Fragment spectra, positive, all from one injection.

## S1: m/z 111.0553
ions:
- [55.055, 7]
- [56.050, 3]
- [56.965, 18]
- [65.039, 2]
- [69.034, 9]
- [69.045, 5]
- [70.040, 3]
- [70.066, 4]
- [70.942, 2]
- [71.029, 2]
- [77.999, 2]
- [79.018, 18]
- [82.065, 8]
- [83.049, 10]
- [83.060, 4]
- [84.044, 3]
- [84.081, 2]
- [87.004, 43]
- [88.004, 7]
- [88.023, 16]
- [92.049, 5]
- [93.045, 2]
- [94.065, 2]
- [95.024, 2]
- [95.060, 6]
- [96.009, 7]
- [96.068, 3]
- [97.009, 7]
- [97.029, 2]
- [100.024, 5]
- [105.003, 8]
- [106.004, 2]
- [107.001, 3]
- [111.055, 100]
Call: Mass differences fit CO to 83.060, C2H2O to 69.045. Ion C5H7N2O+, likely [M+H]+ of C5H6N2O; structure open. RT 0.3 min.

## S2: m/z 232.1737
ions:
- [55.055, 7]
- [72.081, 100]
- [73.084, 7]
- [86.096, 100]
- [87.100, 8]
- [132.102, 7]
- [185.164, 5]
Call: Tentatively ValylIsoleucine, CCC(C)C(NC(=O)C(N)C(C)C)C(=O)O or a related isomer (C11H22N2O3, [M+H]+). The selected precursor is its M+1 isotope peak. Estimated probability 0.51. RT 0.7 min.

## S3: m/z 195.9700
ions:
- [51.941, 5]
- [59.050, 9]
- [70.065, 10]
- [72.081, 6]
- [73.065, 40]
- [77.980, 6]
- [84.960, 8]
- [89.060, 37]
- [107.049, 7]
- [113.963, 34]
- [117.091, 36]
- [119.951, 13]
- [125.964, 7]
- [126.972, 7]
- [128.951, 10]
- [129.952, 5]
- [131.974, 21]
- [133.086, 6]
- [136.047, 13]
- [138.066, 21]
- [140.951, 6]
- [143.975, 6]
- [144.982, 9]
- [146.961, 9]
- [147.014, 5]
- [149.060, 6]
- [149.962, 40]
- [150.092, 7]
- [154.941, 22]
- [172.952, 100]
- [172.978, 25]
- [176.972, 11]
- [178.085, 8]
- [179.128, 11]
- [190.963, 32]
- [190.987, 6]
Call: Not annotated. RT 1.3 min.

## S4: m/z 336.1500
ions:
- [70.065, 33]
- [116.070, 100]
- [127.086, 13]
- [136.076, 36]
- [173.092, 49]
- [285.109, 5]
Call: By mass alone: 173.092 C7H13N2O3+, 136.076 C8H10NO+, 127.086 C6H11N2O+, 116.070 C5H10NO2+, 70.065 C4H8N+. RT 0.7 min.

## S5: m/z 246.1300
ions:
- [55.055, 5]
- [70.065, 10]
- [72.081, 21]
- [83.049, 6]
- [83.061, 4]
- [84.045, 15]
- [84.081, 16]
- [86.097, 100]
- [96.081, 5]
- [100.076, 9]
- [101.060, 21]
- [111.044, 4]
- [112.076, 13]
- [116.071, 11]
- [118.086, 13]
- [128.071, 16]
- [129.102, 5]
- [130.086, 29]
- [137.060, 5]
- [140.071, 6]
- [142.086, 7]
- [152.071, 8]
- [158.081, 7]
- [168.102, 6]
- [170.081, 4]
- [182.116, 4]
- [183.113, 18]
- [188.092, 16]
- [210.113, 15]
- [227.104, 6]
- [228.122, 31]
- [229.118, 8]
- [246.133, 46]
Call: By mass alone: 118.086 C5H12NO2+, 96.081 C6H10N+, 86.097 C5H12N+, 84.081 C5H10N+, 72.081 C4H10N+, 70.065 C4H8N+, 55.055 C4H7+. RT 0.4 min.

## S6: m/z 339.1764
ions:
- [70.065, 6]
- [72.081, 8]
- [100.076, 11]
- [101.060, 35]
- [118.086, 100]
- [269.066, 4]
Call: By mass alone: 118.086 C5H12NO2+, 101.060 C5H9O2+, 100.076 C5H10NO+, 72.081 C4H10N+, 70.065 C4H8N+. Candidate ion formulas, none certain: C13H27N2O8+ (score 0.33, explains 86%). RT 0.3 min.

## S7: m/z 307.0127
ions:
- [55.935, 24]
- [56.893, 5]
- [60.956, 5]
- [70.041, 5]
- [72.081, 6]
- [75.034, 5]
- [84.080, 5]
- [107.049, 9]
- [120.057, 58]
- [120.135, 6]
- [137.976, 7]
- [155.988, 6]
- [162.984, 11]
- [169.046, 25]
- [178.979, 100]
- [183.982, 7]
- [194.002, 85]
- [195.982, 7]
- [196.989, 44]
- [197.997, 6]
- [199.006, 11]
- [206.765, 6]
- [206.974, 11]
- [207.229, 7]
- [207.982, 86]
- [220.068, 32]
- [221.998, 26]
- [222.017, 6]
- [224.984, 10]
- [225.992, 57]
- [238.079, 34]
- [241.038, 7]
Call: By mass alone: 84.080 C5H10N+, 72.081 C4H10N+. Candidate ion formulas, none certain: C11H7N4O5S+ (score 0.18, explains 70%). RT 2.3 min.

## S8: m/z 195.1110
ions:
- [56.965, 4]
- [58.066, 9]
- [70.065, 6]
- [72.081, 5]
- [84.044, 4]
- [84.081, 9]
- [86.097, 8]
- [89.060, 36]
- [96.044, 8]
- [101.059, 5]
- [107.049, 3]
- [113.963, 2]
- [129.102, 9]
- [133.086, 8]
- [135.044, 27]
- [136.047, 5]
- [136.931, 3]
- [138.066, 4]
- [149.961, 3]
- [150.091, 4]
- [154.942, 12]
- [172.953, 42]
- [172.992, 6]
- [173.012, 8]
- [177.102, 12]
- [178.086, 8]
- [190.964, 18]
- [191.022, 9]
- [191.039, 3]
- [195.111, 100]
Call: By mass alone: 133.086 C6H13O3+, 129.102 C6H13N2O+, 96.044 C5H6NO+, 89.060 C4H9O2+, 86.097 C5H12N+, 84.081 C5H10N+, 70.065 C4H8N+, 58.066 C3H8N+. RT 0.5 min.

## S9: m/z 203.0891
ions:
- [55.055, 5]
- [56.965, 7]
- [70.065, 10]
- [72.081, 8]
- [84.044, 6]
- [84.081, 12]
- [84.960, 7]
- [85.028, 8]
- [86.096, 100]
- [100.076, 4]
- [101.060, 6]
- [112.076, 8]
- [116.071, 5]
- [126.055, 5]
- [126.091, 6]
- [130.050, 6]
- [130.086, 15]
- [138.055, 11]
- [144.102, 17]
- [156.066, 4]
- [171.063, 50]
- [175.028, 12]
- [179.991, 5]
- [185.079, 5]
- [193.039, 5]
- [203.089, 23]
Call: Mass differences fit CH4O to 171.063. By mass alone: 130.086 C6H12NO2+, 130.050 C5H8NO3+, 126.091 C7H12NO+, 112.076 C6H10NO+, 84.081 C5H10N+, 84.044 C4H6NO+, 72.081 C4H10N+, 70.065 C4H8N+. RT 0.4 min.

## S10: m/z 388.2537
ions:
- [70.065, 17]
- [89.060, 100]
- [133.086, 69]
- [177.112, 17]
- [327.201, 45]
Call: Likely Octaethylene glycol, OCCOCCOCCOCCOCCOCCOCCOCCO (C16H34O9, [M+NH4]+). Estimated probability 0.88. RT 2.2 min.
Candidates for C16H34O9 [M+NH4]+, with the chance of each: 0.88 Octaethylene glycol, OCCOCCOCCOCCOCCOCCOCCOCCO; 0.12 something else

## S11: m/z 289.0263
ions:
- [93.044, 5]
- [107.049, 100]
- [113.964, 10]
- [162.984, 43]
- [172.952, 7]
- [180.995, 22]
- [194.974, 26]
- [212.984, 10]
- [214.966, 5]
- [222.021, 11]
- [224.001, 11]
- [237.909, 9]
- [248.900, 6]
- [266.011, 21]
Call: Likely inorganic or metal-containing ion. Estimated probability 0.80. RT 1.3 min.

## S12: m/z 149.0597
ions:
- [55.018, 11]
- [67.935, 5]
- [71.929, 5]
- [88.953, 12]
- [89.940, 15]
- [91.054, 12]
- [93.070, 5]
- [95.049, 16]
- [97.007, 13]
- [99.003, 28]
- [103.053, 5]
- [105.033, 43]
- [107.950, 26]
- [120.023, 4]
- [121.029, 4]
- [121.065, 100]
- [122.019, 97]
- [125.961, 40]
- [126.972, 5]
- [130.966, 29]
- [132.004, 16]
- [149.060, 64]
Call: Mass differences fit CO to 121.065. Fragments: 121.065 C8H9O+, 105.033 C7H5O+, 103.053 C8H7+, 95.049 C6H7O+, 91.054 C7H7+, 55.018 C3H3O+. The ion is C9H9O2+. Possibly formed in the source. RT 2.4 min.

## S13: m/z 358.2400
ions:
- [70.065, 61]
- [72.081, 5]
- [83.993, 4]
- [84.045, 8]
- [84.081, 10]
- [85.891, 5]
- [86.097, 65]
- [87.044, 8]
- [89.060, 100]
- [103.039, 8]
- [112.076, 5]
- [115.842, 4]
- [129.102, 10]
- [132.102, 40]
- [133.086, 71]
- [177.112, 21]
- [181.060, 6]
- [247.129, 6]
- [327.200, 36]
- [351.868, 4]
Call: By mass alone: 133.086 C6H13O3+, 132.102 C6H14NO2+, 129.102 C6H13N2O+, 103.039 C4H7O3+, 89.060 C4H9O2+, 86.097 C5H12N+, 84.081 C5H10N+, 70.065 C4H8N+. RT 2.2 min.

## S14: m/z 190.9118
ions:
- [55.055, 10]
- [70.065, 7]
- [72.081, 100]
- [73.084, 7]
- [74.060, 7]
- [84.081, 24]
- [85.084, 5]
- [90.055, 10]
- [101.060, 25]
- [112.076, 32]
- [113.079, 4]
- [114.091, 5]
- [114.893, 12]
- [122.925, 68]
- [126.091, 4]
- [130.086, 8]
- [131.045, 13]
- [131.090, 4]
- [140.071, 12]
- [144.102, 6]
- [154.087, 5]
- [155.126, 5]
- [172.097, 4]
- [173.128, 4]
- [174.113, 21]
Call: No confident match or formula. RT 0.3 min.

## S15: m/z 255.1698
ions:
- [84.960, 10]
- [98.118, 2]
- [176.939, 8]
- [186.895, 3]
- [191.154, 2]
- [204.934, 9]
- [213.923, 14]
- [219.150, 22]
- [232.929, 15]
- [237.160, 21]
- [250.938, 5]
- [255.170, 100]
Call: Mass differences fit H2O to 237.160, 2 H2O to 219.150, CH2O2 + H2O to 191.154. Assigned ions: 237.160 C13H21N2O2+, 219.150 C13H19N2O+, 191.154 C12H19N2+. The ion is C13H23N2O3+. RT 2.2 min.

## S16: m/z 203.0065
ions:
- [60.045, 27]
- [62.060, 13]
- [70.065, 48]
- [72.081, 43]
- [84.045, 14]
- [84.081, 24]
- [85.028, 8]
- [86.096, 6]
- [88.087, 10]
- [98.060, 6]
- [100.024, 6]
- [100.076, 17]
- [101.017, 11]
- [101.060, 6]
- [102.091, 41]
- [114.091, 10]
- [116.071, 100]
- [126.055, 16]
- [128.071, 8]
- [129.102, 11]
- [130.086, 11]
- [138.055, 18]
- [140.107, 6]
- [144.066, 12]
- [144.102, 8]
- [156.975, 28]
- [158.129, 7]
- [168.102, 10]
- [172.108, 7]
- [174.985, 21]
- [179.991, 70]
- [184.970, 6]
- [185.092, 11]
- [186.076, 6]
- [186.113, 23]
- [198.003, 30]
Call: Not annotated. RT 0.3 min.

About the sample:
Sample origin: Homo sapiens
Instrument: Q Exactive
Material: saliva
Extract: 80% methanol
Time: waking
Title: SEED - Saliva Dataset
Tags: saliva, human, SEED
